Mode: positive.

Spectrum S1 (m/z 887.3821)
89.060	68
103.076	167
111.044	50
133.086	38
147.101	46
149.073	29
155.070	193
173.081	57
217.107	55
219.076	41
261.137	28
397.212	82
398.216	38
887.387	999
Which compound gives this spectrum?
Ion C40H64NaO20+, likely [M+Na]+ of C40H64O20; structure open. This ion alone may not settle the call. Estimated probability 0.83. tR 6.0 min.
Peak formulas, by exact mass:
887.387 = precursor
147.101 = C7H15O3+
111.044 = C6H7O2+
103.076 = C5H11O2+
89.060 = C4H9O2+

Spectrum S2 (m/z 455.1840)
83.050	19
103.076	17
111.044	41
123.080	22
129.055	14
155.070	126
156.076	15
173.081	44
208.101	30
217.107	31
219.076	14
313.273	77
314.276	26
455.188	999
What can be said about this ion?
Tentatively Lactone G (AA-DEG), O=C1CCCCC(=O)OCCOCCO1 (C10H16O5, [2M+Na]+). This ion alone may not settle the call. Estimated probability 0.54. tR 6.0 min.
Peak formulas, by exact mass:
455.188 = precursor
129.055 = C6H9O3+
123.080 = C8H11O+
111.044 = C6H7O2+
103.076 = C5H11O2+
83.050 = C5H7O+

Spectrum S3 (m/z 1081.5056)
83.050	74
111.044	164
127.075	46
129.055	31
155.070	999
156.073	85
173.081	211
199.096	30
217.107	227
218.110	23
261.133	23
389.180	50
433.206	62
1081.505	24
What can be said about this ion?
Best ion formula, uncertain: C50H81O25+. Estimated probability 0.56. tR 6.0 min.
Peak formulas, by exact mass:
1081.505 = precursor
389.180 = C18H29O9+
127.075 = C7H11O2+
111.044 = C6H7O2+
83.050 = C5H7O+

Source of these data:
Organism or sample type: Homo sapiens
Mass spectrometer: Q Exactive
Preparation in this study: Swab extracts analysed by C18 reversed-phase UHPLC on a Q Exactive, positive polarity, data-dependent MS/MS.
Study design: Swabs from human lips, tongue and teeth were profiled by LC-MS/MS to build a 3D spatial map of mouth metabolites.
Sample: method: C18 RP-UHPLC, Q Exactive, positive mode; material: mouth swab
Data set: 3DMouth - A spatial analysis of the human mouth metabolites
